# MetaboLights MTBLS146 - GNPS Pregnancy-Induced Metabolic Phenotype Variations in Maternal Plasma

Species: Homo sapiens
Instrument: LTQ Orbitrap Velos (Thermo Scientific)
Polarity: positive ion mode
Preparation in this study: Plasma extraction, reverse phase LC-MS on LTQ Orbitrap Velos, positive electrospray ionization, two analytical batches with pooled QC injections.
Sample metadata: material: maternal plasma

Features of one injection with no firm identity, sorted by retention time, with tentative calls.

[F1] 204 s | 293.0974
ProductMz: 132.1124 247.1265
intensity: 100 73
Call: Ion formula probably C10H17N2O8+. This ion alone may not settle the call. Much of the strong signal is not assigned to this ion.

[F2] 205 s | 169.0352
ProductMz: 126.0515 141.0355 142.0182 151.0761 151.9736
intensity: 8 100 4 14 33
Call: Ion formula probably C5H5N4O3+. This scan alone may not settle the call. Much of the strong signal is not assigned to this ion.

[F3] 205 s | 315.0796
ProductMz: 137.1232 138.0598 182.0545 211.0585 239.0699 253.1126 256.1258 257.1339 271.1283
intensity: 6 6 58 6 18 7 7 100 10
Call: Ion formula probably C10H16N2NaO8+. This scan alone may not settle the call. Much of the strong signal is not assigned to this ion.

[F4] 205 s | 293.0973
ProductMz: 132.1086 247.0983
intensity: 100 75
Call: Ion formula probably C10H17N2O8+. This ion alone may not settle the call. Much of the strong signal is not assigned to this ion.

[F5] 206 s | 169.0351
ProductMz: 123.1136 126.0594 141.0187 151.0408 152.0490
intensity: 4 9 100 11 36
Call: Ion formula C5H5N4O3+; adduct and structure open. This scan alone may not settle the call. Much of the strong signal is not assigned to this ion.

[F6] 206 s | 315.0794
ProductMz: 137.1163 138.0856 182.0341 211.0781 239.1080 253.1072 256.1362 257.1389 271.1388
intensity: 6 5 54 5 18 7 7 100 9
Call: Ion formula probably C10H16N2NaO8+. This scan alone may not settle the call. Much of the strong signal is not assigned to this ion.

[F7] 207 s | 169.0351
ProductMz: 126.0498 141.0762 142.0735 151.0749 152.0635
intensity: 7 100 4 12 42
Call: Ion formula probably C5H5N4O3+. This scan alone may not settle the call. Much of the strong signal is not assigned to this ion.

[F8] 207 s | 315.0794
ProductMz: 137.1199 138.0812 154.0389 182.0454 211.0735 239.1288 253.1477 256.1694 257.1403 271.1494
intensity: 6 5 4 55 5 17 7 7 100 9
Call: Ion formula probably C10H16N2NaO8+. This scan alone may not settle the call. Much of the strong signal is not assigned to this ion.
